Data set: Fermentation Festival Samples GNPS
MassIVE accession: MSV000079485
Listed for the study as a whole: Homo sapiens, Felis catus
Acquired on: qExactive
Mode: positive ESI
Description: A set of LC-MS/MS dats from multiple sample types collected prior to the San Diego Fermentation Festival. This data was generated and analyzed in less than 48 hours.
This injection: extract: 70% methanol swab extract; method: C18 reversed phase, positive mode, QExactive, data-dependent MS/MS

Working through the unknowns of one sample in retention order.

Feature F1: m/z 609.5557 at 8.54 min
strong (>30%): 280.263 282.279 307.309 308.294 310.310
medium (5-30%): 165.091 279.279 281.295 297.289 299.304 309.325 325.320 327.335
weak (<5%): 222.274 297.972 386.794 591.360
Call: No formula scored well. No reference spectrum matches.

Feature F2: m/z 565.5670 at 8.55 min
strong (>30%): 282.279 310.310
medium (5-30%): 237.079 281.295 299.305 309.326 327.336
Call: No formula scored well. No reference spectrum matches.

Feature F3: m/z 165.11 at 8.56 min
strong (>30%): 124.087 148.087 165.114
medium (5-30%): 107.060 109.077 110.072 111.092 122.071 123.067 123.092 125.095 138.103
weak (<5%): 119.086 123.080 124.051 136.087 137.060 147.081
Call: Low-mass fragments fit 111.092 C6H11N2+. No formula scored well. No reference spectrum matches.

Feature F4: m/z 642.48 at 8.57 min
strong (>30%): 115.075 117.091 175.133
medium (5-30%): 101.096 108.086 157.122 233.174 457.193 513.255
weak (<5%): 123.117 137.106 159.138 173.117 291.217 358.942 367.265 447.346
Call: Low-mass fragments fit 157.122 C9H17O2+, 117.091 C6H13O2+, 115.075 C6H11O2+. No formula scored well. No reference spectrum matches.

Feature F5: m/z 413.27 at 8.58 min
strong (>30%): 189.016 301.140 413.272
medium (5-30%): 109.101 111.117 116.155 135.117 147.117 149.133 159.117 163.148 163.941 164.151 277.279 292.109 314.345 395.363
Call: Low-mass fragments fit 163.148 C12H19+, 135.117 C10H15+, 109.101 C8H13+. No formula scored well. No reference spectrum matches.

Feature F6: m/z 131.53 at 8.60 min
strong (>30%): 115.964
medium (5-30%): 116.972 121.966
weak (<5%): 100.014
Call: Reads as inorganic or metal-containing ion. (p = 0.80)

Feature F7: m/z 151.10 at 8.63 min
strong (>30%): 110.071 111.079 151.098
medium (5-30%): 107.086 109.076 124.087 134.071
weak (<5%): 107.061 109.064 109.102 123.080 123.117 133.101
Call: Low-mass fragments fit 107.086 C8H11+. No formula scored well. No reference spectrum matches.

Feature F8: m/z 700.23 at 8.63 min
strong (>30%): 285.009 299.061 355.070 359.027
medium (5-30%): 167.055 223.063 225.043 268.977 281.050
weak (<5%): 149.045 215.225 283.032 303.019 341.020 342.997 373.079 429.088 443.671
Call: Reads as siloxane background ion. (p = 0.95)

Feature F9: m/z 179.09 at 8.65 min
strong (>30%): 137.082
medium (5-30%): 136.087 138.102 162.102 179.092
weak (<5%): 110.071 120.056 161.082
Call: Low-mass fragments fit 137.082 C6H9N4+. No formula scored well. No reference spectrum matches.

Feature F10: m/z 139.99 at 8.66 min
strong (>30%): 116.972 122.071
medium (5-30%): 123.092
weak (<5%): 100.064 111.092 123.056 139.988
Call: No formula scored well. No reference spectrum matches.

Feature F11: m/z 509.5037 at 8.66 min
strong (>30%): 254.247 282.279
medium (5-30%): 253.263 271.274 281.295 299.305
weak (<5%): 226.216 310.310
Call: No formula scored well. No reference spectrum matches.

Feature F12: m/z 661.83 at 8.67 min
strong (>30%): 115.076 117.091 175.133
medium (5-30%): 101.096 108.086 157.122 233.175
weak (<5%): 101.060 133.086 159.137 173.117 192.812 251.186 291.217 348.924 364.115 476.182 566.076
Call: Low-mass fragments fit 157.122 C9H17O2+, 117.091 C6H13O2+, 115.076 C6H11O2+. No formula scored well. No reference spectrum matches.

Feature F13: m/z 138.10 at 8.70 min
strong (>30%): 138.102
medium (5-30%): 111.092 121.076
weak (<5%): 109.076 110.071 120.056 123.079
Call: No formula scored well. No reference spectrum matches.

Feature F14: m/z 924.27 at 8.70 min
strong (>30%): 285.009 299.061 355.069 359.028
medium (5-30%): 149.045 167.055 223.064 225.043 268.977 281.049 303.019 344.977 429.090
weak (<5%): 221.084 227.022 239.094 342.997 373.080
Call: Reads as siloxane background ion. (p = 0.95)

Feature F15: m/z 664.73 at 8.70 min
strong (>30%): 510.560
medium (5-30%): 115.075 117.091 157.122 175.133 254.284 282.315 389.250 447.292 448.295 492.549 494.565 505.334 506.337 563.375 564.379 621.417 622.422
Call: Low-mass fragments fit 157.122 C9H17O2+, 117.091 C6H13O2+, 115.075 C6H11O2+. No formula scored well. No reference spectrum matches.

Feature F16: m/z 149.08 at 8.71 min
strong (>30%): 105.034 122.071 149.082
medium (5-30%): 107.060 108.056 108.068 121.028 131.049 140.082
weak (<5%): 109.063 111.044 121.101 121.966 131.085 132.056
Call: No formula scored well. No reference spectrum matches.

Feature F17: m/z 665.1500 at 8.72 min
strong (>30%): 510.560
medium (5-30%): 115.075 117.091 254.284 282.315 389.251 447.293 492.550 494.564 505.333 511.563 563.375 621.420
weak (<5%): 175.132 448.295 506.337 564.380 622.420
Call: Low-mass fragments fit 117.091 C6H13O2+, 115.075 C6H11O2+. No formula scored well. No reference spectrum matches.

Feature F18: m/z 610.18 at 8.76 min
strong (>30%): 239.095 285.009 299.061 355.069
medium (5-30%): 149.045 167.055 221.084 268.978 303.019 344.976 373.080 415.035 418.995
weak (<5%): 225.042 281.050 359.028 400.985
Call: Reads as siloxane background ion. (p = 0.95)

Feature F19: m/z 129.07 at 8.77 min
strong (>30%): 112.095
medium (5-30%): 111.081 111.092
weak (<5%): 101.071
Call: No formula scored well. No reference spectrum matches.

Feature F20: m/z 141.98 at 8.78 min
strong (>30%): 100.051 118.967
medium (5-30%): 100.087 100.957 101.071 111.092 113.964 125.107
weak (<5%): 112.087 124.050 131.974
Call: No formula scored well. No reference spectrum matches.

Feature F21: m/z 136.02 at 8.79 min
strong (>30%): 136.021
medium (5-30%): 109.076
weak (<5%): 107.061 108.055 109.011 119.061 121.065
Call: No formula scored well. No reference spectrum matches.

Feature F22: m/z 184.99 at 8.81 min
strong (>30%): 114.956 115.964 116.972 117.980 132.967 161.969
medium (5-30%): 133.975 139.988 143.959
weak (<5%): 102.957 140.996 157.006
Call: Reads as inorganic or metal-containing ion. (p = 0.80)

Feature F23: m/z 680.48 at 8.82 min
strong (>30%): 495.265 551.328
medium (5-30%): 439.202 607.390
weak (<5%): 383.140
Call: No formula scored well. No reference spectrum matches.

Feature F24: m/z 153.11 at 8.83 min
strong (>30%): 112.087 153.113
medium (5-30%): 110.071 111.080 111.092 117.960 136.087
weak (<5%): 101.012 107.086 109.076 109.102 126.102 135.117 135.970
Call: No formula scored well. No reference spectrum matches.

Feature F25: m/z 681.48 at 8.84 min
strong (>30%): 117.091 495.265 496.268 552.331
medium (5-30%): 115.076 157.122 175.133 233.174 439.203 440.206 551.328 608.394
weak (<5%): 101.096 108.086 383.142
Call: Low-mass fragments fit 157.122 C9H17O2+, 117.091 C6H13O2+, 115.076 C6H11O2+. No formula scored well. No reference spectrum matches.
